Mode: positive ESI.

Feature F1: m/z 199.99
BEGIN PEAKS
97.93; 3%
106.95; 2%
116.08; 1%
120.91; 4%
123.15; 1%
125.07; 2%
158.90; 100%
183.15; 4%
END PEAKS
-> Reads as inorganic or metal-containing ion. Confidence 0.65. Observed at 4211 s. Collision energy 35.

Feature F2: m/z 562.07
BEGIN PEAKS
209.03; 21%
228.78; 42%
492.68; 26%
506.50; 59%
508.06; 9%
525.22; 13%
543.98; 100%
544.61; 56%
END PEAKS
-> Reads as inorganic or metal-containing ion. Confidence 0.65. The spectrum may be mixed. Observed at 3554 s. Collision energy 35.

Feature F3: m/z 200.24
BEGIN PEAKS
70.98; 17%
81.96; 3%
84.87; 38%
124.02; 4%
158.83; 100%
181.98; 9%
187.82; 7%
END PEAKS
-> Ion formula probably C13H30N+. Observed at 3861 s. Collision energy 35.

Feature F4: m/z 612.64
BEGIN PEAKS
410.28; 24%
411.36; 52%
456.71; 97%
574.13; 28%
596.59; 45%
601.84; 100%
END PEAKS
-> Reads as inorganic or metal-containing ion. Confidence 0.65. Observed at 3907 s. Collision energy 35.

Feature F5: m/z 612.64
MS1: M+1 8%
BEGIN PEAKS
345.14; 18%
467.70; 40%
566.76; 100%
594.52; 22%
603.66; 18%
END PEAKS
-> Reads as inorganic or metal-containing ion. Confidence 0.65. Observed at 4067 s. Collision energy 35.

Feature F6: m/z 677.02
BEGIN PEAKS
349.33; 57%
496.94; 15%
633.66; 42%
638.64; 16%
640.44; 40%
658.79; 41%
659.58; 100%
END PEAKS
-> Reads as inorganic or metal-containing ion. Confidence 0.65. Observed at 3701 s. Collision energy 35.

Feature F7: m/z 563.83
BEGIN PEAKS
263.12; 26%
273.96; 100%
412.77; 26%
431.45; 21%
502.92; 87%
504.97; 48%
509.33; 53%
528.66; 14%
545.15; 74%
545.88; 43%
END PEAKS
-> Reads as inorganic or metal-containing ion. Confidence 0.65. Observed at 3661 s. Collision energy 35.

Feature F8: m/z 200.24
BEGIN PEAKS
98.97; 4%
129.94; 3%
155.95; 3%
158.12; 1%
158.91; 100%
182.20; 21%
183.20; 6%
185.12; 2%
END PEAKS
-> Ion formula probably C13H30N+. Observed at 3859 s. Collision energy 35.

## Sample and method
MS platform: LTQ-FT (Thermo Fisher Scientific)
Run details: a blank or control run
Dataset: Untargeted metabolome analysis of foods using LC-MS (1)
